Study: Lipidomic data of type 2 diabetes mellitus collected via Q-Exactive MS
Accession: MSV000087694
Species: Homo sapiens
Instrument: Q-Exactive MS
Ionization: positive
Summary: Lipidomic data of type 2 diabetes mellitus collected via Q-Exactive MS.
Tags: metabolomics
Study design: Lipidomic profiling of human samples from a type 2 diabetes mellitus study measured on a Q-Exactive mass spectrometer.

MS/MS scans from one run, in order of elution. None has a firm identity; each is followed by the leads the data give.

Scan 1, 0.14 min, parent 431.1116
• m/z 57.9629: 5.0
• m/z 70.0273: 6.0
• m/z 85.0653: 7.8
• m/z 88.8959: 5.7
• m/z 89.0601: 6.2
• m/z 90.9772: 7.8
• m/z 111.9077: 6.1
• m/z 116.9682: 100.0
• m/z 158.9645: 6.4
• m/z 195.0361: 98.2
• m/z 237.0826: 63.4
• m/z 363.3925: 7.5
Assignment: Fragments with one fitting formula: 89.0601 C4H9O2+, 85.0653 C5H9O+. No formula scored well. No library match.

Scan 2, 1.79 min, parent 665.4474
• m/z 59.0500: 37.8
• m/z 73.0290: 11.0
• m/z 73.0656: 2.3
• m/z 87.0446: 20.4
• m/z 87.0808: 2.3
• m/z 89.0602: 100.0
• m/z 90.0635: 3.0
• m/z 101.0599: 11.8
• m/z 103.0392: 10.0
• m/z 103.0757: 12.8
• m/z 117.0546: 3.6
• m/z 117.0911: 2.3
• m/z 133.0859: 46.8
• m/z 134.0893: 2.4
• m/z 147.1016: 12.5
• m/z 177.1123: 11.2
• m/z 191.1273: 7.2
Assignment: Fragments with one fitting formula: 147.1016 C7H15O3+, 133.0859 C6H13O3+, 103.0757 C5H11O2+, 103.0392 C4H7O3+, 101.0599 C5H9O2+, 89.0602 C4H9O2+, 87.0446 C4H7O2+, 73.0290 C3H5O2+. Possible markers: 133.0859 (polyethylene glycol unit), 89.0602 (polyethylene glycol unit). No formula scored well. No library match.

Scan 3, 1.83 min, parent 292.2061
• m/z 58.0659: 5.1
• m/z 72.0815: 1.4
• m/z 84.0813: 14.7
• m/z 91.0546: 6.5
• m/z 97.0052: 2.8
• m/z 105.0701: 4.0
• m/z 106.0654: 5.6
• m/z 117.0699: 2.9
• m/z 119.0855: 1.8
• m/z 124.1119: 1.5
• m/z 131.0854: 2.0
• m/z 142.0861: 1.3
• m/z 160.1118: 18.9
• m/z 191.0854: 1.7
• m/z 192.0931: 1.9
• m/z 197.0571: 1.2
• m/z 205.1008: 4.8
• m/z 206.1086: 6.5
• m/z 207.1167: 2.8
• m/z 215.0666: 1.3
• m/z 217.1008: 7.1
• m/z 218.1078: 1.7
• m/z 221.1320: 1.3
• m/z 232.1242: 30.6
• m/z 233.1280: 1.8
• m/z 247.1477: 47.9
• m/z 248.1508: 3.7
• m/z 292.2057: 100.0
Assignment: Ion formula C21H26N+; adduct and structure open.

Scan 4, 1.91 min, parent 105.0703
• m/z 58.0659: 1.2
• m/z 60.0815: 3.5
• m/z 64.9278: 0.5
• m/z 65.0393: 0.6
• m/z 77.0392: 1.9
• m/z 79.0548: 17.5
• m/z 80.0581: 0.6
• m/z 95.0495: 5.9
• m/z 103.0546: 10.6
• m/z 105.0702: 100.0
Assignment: Ion formula C8H9+; adduct and structure open.

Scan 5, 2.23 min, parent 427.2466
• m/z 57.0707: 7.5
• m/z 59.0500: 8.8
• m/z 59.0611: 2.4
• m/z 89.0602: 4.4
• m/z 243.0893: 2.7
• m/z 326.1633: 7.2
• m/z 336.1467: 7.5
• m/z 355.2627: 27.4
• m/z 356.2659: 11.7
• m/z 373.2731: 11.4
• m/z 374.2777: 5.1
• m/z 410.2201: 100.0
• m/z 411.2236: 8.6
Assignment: Tentative formulas, best first: C20H36N4O4P+, score 0.39; C25H32N4NaO+, score 0.14. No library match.

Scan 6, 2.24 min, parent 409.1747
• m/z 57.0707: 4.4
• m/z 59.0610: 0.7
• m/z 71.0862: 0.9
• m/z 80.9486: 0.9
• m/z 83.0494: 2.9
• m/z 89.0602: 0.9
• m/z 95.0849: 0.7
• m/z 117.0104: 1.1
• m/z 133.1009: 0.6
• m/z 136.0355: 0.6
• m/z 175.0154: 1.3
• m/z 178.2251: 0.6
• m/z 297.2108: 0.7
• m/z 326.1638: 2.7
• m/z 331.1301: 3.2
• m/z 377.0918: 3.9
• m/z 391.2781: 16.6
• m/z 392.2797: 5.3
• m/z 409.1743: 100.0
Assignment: Losses from the precursor: C6H6 to 331.1301. Fragments with one fitting formula: 89.0602 C4H9O2+, 83.0494 C5H7O+, 71.0862 C5H11+. No formula scored well. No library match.

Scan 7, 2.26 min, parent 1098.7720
• m/z 83.0861: 7.1 C6H11+
• m/z 85.0655: 4.5 C5H9O+
• m/z 87.0445: 16.7 C4H7O2+
• m/z 87.0811: 7.8 C5H11O+
• m/z 89.0601: 94.3 C4H9O2+
• m/z 101.0602: 10.3 C5H9O2+
• m/z 101.0965: 15.0 C6H13O+
• m/z 103.0757: 26.9 C5H11O2+
• m/z 115.1120: 7.8 C7H15O+
• m/z 117.0911: 2.0
• m/z 122.0882: 2.6
• m/z 129.0916: 4.2 C7H13O2+
• m/z 131.1066: 8.6 C7H15O2+
• m/z 133.0858: 30.9 C6H13O3+
• m/z 145.1221: 16.7 C8H17O2+
• m/z 147.1012: 11.5 C7H15O3+
• m/z 159.1377: 29.7 C9H19O2+
• m/z 161.1176: 3.3
• m/z 175.1336: 1.9
• m/z 177.1117: 8.7 C8H17O4+
• m/z 189.1483: 6.4 C10H21O3+
• m/z 191.1275: 6.8 C9H19O4+
• m/z 203.1638: 11.9 C11H23O3+
• m/z 205.1437: 4.3 C10H21O4+
• m/z 217.1803: 3.5
• m/z 235.1552: 3.6
• m/z 1098.7716: 100.0 C53H112NO21+ (precursor)
Assignment: Ion formula probably C53H112NO21+. (p = 0.56)

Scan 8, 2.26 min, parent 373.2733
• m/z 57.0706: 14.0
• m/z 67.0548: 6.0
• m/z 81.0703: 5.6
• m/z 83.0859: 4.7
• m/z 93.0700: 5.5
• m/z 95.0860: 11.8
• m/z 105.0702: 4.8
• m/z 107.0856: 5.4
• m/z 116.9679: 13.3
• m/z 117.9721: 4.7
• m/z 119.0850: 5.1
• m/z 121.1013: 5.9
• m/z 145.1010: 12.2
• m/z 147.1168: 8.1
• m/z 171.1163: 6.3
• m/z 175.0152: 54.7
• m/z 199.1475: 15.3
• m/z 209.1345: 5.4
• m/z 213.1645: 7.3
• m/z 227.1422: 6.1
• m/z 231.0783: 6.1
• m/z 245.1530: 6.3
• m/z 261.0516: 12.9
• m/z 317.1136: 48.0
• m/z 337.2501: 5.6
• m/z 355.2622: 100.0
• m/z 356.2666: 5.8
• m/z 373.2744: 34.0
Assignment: Ion formula C24H37O3+; adduct and structure open.
